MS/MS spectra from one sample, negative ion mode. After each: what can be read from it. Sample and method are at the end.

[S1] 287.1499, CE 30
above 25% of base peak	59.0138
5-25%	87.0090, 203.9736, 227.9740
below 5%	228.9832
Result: Ion formula probably C14H23O6-. (p = 0.57) The spectrum may be mixed. Observed at 9.5 min.
Annotated peaks: 87.0090 C3H3O3-; 59.0138 C2H3O2-

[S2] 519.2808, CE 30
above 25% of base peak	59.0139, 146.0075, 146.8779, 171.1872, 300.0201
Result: Ion formula probably C25H43O11-. This scan alone may not settle the call. Observed at 9.5 min.

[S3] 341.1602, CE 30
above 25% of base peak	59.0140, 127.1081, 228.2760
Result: Ion formula probably C17H25O7-. The spectrum may be mixed. Observed at 9.5 min.

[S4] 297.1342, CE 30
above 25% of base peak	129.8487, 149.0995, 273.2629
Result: Ion formula probably C15H21O6-. This scan alone may not settle the call. The spectrum may be mixed. Observed at 9.5 min.

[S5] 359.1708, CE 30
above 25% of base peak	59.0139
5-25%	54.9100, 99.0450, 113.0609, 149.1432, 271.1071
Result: Ion formula probably C17H27O8-. (p = 0.59). Observed at 9.5 min.
Annotated peaks: 113.0609 C6H9O2-; 99.0450 C5H7O2-; 59.0139 C2H3O2-

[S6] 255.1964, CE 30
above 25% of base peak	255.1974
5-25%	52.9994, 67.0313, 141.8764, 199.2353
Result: Composition C15H27O3-; not identified further. This scan alone may not settle the call. The spectrum may be mixed. Observed at 9.5 min.

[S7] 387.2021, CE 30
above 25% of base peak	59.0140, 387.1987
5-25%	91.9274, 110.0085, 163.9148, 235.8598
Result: Ion formula probably C19H31O8-. (p = 0.86) The spectrum may be mixed. Observed at 9.5 min.
Annotated peaks: 387.1987 C19H31O8- (precursor); 59.0140 C2H3O2-

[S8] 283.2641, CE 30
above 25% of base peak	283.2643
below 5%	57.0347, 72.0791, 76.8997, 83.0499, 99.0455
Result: Ion formula probably C18H35O2-. Possibly formed in the source. (p = 0.89). Observed at 9.5 min.
Annotated peaks: 283.2643 C18H35O2- (precursor); 99.0455 C5H7O2- (C13H28 lost); 83.0499 C5H7O-; 57.0347 C3H5O-

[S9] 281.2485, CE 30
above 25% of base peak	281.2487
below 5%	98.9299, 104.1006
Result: Ion formula probably C18H33O2-. This scan alone may not settle the call. Observed at 9.5 min.

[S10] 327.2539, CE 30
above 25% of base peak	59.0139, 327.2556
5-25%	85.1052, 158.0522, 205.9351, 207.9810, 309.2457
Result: Ion formula probably C19H35O4-. The spectrum may be mixed. Observed at 9.5 min.

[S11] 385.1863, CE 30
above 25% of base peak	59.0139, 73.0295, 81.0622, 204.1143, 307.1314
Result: Ion formula probably C19H29O8-. (p = 0.85) The spectrum may be mixed. Observed at 9.5 min.
Annotated peaks: 73.0295 C3H5O2-; 59.0139 C2H3O2-

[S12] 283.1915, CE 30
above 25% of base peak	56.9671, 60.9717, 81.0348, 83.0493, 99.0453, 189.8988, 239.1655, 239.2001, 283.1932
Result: Composition C16H27O4-; not identified further. This scan alone may not settle the call. (p = 0.96) The spectrum may be mixed. Observed at 9.5 min.
Annotated peaks: 283.1932 C16H27O4- (precursor); 239.1655 C14H23O3- (C2H4O lost); 99.0453 C5H7O2- (C11H20O2 lost); 83.0493 C5H7O-; 81.0348 C5H5O-

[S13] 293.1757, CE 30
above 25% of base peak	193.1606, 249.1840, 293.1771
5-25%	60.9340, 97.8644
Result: C17H25O4-; most likely C17H26O4 as [M-H]-. No structure assigned. Observed at 9.5 min.

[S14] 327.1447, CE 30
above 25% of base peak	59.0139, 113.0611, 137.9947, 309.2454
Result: Ion formula probably C16H23O7-. (p = 0.78) The spectrum may be mixed. Observed at 9.5 min.
Annotated peaks: 113.0611 C6H9O2-; 59.0139 C2H3O2-

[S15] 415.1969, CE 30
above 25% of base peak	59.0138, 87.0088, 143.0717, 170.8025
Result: Ion formula probably C20H31O9-. (p = 0.71) The spectrum may be mixed. Observed at 9.5 min.
Annotated peaks: 143.0717 C7H11O3-; 87.0088 C3H3O3-; 59.0138 C2H3O2-

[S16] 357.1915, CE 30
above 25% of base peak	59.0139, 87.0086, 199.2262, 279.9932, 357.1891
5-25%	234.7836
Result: Ranked ion formulas (unconfirmed): C18H29O7-, score 0.55. Under C18H29O7-: fragments: 87.0086 C3H3O3-, 59.0139 C2H3O2-. The spectrum may be mixed. Observed at 9.5 min.

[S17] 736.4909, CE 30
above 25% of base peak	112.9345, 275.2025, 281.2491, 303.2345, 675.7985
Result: Ion formula probably C41H71NO8P-. Observed at 9.5 min.

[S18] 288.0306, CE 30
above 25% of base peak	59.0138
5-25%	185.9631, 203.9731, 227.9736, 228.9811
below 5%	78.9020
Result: Ranked ion formulas (unconfirmed): C11H12Cl2N3O2-, score 0.65. Top candidate: [M-H]- of C11H13Cl2N3O2. Under C11H12Cl2N3O2-: peaks explained: 227.9736 C8H4Cl2N3O-, 203.9731 C6H4Cl2N3O-, 185.9631 C6H2Cl2N3-, 59.0138 C2H3O2-. The spectrum may be mixed. Observed at 9.5 min.

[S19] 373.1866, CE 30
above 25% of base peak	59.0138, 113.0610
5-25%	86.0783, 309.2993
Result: Ion formula probably C18H29O8-. (p = 0.88). Observed at 9.5 min.
Annotated peaks: 113.0610 C6H9O2-; 59.0138 C2H3O2-

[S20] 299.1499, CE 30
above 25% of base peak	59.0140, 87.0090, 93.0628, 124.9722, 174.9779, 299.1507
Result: Composition C15H23O6-; not identified further. This scan alone may not settle the call. (p = 0.96) The spectrum may be mixed. Observed at 9.5 min.
Annotated peaks: 299.1507 C15H23O6- (precursor); 87.0090 C3H3O3-; 59.0140 C2H3O2-

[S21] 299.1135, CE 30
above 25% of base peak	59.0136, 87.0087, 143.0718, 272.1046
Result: Ion formula probably C14H19O7-. (p = 0.64) The spectrum may be mixed. Observed at 9.5 min.
Annotated peaks: 143.0718 C7H11O3- (C7H8O4 lost); 87.0087 C3H3O3-; 59.0136 C2H3O2-

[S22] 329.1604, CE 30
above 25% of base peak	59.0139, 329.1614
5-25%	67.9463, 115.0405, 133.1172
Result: Ion formula probably C16H25O7-. (p = 0.85) The spectrum may be mixed. Observed at 9.5 min.
Annotated peaks: 329.1614 C16H25O7- (precursor); 115.0405 C5H7O3-; 59.0139 C2H3O2-

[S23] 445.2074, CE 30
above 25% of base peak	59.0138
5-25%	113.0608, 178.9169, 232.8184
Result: Composition C21H33O10-; not identified further. This scan alone may not settle the call. (p = 0.97) The spectrum may be mixed. Observed at 9.5 min.
Annotated peaks: 113.0608 C6H9O2-; 59.0138 C2H3O2-

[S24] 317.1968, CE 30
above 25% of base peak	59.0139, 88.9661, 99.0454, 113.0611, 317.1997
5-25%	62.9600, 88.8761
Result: Composition C16H29O6-; not identified further. This scan alone may not settle the call. (p = 0.96) The spectrum may be mixed. Observed at 9.5 min.
Annotated peaks: 317.1997 C16H29O6- (precursor); 113.0611 C6H9O2-; 99.0454 C5H7O2-; 59.0139 C2H3O2-

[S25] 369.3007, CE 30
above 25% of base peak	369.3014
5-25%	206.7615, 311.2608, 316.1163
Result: Composition C22H41O4-; not identified further. This scan alone may not settle the call. The spectrum may be mixed. Observed at 9.5 min.

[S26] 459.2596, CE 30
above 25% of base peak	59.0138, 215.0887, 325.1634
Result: Ion formula probably C23H39O9-. This scan alone may not settle the call. (p = 0.77) The spectrum may be mixed. Observed at 9.5 min.
Annotated peaks: 59.0138 C2H3O2-

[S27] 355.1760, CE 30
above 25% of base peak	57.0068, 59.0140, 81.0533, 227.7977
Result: Ion formula probably C18H27O7-. This scan alone may not settle the call. The spectrum may be mixed. Observed at 9.5 min.

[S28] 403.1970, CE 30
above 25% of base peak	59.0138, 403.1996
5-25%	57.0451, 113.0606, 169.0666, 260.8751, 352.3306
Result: Ion formula probably C19H31O9-. This scan alone may not settle the call. (p = 0.86). Observed at 9.5 min.
Annotated peaks: 403.1996 C19H31O9- (precursor); 169.0666 C12H9O-; 113.0606 C6H9O2-; 59.0138 C2H3O2-

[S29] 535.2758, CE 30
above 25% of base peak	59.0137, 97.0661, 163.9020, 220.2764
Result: Ion formula probably C25H43O12-. Another ion of the same compound would help confirm this. (p = 0.70). Observed at 9.5 min.
Annotated peaks: 97.0661 C6H9O-; 59.0137 C2H3O2-

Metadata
Acquired on: Thermo Orbitrap ID-X Tribrid
Run type: pooled QC
Method: negative mode lipidomics, C18
This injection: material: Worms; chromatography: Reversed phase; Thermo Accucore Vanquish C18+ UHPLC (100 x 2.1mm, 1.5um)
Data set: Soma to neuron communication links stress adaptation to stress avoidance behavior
